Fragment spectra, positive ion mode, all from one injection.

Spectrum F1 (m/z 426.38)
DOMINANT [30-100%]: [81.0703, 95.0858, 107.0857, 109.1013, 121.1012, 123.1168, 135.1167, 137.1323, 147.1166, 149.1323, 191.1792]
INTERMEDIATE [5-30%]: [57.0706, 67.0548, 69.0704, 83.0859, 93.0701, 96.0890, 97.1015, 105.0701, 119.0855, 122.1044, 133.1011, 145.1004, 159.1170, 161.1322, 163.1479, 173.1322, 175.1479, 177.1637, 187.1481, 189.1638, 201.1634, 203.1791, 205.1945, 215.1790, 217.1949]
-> By mass alone: 173.1322 C13H17+, 163.1479 C12H19+, 161.1322 C12H17+, 159.1170 C12H15+, 149.1323 C11H17+, 147.1166 C11H15+, 137.1323 C10H17+, 123.1168 C9H15+, 119.0855 C9H11+, 109.1013 C8H13+, 107.0857 C8H11+, 105.0701 C8H9+, 97.1015 C7H13+, 95.0858 C7H11+, 93.0701 C7H9+, 83.0859 C6H11+, 81.0703 C6H9+, 69.0704 C5H9+. Eluted at 7.4 min.

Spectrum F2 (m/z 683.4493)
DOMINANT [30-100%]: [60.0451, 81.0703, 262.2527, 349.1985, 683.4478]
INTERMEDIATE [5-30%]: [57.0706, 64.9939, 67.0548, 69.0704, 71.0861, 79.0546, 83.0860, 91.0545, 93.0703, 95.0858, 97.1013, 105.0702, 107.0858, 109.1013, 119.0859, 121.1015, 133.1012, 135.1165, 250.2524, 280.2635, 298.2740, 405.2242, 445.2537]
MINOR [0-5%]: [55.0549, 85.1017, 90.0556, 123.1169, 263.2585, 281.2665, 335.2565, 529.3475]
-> By mass alone: 119.0859 C9H11+, 109.1013 C8H13+, 107.0858 C8H11+, 105.0702 C8H9+, 97.1013 C7H13+, 95.0858 C7H11+, 93.0703 C7H9+, 91.0545 C7H7+, 83.0860 C6H11+, 81.0703 C6H9+, 79.0546 C6H7+, 71.0861 C5H11+, 69.0704 C5H9+. Eluted at 7.4 min.

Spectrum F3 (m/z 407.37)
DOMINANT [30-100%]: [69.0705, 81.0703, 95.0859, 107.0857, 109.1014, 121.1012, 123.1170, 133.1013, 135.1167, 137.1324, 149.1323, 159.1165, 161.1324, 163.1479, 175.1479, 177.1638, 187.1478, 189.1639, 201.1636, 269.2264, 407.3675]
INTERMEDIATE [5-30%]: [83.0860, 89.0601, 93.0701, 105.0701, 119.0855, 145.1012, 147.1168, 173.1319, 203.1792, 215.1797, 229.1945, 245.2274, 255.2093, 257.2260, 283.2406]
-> By mass alone: 163.1479 C12H19+, 161.1324 C12H17+, 159.1165 C12H15+, 149.1323 C11H17+, 147.1168 C11H15+, 145.1012 C11H13+, 137.1324 C10H17+, 123.1170 C9H15+, 119.0855 C9H11+, 109.1014 C8H13+, 107.0857 C8H11+, 105.0701 C8H9+, 95.0859 C7H11+, 93.0701 C7H9+, 89.0601 C4H9O2+, 83.0860 C6H11+, 81.0703 C6H9+. Eluted at 7.4 min.

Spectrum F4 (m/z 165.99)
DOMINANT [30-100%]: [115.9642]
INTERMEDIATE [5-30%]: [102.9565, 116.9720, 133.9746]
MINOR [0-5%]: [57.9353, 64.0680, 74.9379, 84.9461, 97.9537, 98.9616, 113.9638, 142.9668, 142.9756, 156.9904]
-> Reads as inorganic or metal-containing ion. (p = 0.80). Eluted at 7.4 min.

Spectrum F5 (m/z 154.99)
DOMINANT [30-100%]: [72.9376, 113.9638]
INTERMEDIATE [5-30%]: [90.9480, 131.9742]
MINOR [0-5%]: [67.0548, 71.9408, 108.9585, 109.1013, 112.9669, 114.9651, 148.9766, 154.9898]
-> Reads as inorganic or metal-containing ion. (p = 0.80). Eluted at 7.4 min.

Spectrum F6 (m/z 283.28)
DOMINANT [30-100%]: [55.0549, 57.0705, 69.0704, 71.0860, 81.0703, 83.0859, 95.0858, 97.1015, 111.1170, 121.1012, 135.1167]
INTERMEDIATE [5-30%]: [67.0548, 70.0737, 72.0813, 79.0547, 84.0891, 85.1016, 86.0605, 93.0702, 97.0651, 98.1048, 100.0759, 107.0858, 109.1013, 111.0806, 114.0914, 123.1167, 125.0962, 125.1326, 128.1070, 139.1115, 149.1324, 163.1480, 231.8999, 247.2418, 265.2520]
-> By mass alone: 83.0859 C6H11+, 81.0703 C6H9+, 79.0547 C6H7+, 72.0813 C4H10N+, 71.0860 C5H11+. Eluted at 7.4 min.

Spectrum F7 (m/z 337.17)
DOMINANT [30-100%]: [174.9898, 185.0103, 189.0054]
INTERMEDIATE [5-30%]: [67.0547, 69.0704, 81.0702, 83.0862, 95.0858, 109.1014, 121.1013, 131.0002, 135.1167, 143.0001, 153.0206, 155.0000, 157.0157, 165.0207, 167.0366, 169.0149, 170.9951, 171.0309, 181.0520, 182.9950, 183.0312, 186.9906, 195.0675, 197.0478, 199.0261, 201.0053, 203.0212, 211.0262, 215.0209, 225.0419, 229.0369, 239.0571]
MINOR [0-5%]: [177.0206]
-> Likely nickel adduct ion: NiC15H35O2S+. (p = 0.66). Eluted at 7.4 min.

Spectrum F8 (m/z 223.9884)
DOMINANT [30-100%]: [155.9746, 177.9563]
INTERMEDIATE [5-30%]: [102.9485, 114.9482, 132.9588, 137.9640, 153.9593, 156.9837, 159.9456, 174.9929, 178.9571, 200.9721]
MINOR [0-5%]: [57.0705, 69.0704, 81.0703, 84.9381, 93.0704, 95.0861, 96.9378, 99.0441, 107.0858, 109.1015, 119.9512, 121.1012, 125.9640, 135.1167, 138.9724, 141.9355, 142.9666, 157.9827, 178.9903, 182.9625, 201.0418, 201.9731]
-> Reads as inorganic or metal-containing ion. (p = 0.80). Eluted at 7.4 min.

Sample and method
Organism or sample type: Euphorbiaceae
MS platform: Q-Exactive Plus
Preparation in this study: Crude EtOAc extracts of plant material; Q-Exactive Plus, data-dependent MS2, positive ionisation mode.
Material: plant crude extract
Setting: New Caledonia
Extract: ethyl acetate
Method: Q-Exactive Plus, ddMS2, positive mode
Project: New Caledonian Euphorbiaceae part1
Repository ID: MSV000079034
